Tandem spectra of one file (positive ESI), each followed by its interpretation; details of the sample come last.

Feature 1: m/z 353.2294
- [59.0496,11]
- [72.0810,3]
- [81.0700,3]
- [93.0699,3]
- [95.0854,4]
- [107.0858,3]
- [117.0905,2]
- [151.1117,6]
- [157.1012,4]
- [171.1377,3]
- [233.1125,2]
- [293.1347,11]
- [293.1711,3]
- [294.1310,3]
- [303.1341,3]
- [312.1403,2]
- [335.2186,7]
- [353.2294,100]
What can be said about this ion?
Losses from the precursor: H2O to 335.2186. Small ions: 171.1377 C10H19O2+, 157.1012 C12H13+, 151.1117 C10H15O+, 107.0858 C8H11+, 95.0854 C7H11+, 93.0699 C7H9+, 81.0700 C6H9+, 72.0810 C4H10N+, 59.0496 C3H7O+. RT = 4.8 min

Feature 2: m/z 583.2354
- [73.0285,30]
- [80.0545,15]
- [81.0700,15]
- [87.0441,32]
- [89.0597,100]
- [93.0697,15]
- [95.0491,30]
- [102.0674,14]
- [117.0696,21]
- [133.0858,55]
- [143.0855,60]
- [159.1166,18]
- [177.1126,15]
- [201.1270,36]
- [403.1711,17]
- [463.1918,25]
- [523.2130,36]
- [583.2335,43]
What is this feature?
Best ion formula, uncertain: C26H40NaO13+. A better scan would help confirm this. RT = 4.8 min.
Peak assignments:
- 583.2335 precursor
- 523.2130 C24H36NaO11+
- 463.1918 C22H32NaO9+
- 403.1711 C20H28NaO7+
- 201.1270 C14H17O+
- 177.1126 C8H17O4+
- 159.1166 C12H15+
- 143.0855 C11H11+
- 117.0696 C9H9+
- 95.0491 C6H7O+
- 93.0697 C7H9+
- 89.0597 C4H9O2+
- 87.0441 C4H7O2+
- 81.0700 C6H9+
- 73.0285 C3H5O2+

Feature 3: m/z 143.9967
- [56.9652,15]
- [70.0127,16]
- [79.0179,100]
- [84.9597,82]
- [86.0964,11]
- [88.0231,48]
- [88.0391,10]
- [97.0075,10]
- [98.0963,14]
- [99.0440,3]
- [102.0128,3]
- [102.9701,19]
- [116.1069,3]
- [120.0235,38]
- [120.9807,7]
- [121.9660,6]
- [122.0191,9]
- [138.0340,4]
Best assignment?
Small ions: 79.0179 C5H3O+. RT = 4.7 min

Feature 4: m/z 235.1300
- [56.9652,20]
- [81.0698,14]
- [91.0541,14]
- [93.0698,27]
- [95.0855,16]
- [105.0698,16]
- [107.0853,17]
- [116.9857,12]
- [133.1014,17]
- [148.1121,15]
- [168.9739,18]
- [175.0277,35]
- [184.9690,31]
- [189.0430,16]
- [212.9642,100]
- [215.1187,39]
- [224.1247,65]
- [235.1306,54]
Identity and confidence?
Best ion formula, uncertain: C12H20NaO3+. A better scan would help confirm this. Much of the strong signal is not assigned to this ion. RT = 4.7 min

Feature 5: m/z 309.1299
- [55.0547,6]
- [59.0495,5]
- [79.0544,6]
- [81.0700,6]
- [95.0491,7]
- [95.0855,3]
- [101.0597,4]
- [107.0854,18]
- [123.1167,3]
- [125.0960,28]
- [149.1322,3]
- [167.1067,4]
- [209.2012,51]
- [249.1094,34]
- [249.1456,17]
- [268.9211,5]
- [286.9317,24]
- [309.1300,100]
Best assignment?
Best ion formula, uncertain: C14H22NaO6+. A better scan would help confirm this. RT = 4.8 min.
Peak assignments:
- 309.1300 precursor
- 249.1094 C12H18NaO4+
- 167.1067 C10H15O2+
- 149.1322 C11H17+
- 125.0960 C8H13O+
- 123.1167 C9H15+
- 107.0854 C8H11+
- 101.0597 C5H9O2+
- 95.0855 C7H11+
- 95.0491 C6H7O+
- 81.0700 C6H9+
- 79.0544 C6H7+
- 59.0495 C3H7O+
- 55.0547 C4H7+

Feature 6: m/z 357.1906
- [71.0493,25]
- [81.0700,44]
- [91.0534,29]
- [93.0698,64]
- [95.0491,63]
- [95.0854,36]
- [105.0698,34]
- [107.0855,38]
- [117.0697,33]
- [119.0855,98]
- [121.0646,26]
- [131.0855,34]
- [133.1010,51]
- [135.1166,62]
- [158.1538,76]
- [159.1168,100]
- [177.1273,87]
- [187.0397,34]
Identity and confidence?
Likely formula C18H28O7 ([M+H]+, ion C18H29O7+). RT = 4.8 min.
Peak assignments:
- 187.0397 C11H7O3+
- 177.1273 C12H17O+
- 159.1168 C12H15+
- 135.1166 C10H15+
- 131.0855 C10H11+
- 121.0646 C8H9O+
- 119.0855 C9H11+
- 117.0697 C9H9+
- 107.0855 C8H11+
- 105.0698 C8H9+
- 95.0854 C7H11+
- 95.0491 C6H7O+
- 93.0698 C7H9+
- 91.0534 C7H7+
- 81.0700 C6H9+
- 71.0493 C4H7O+

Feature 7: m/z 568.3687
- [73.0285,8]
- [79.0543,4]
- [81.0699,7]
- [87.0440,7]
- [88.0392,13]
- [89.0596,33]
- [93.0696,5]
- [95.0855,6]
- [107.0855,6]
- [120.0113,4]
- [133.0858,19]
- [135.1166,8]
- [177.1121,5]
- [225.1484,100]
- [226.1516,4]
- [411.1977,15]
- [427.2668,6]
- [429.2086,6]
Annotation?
Likely formula C27H50O11 ([M+NH4]+, ion C27H54NO11+). RT = 4.7 min.
Peak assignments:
- 225.1484 C13H21O3+
- 177.1121 C8H17O4+
- 135.1166 C10H15+
- 107.0855 C8H11+
- 95.0855 C7H11+
- 93.0696 C7H9+
- 89.0596 C4H9O2+
- 87.0440 C4H7O2+
- 81.0699 C6H9+
- 73.0285 C3H5O2+

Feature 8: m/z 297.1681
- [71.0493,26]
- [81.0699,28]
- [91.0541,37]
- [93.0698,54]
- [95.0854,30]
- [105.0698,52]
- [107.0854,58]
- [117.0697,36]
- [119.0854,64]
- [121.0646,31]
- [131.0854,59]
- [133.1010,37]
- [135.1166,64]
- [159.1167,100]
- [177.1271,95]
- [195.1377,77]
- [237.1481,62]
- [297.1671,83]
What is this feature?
Losses from the precursor: C2H4O2 to 237.1481, C6H10O5 to 135.1166. Small ions: 159.1167 C12H15+, 135.1166 C10H15+, 131.0854 C10H11+, 121.0646 C8H9O+, 119.0854 C9H11+, 117.0697 C9H9+, 107.0854 C8H11+, 105.0698 C8H9+, 95.0854 C7H11+, 93.0698 C7H9+, 91.0541 C7H7+, 81.0699 C6H9+, 71.0493 C4H7O+. Possible markers: 91.0541 (benzyl or tropylium). Ranked ion formulas (unconfirmed): C16H25O5+, score 0.46. RT = 4.7 min

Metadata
Source: Homo sapiens
MS platform: Q Exactive
Study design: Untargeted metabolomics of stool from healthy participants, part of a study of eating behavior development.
Material: stool
Clinical group: healthy
Extract: ethanol-water (9:1)
Method: C18 RP-UHPLC, Q Exactive, positive mode
Study: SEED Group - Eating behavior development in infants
Keywords: Metabolomics
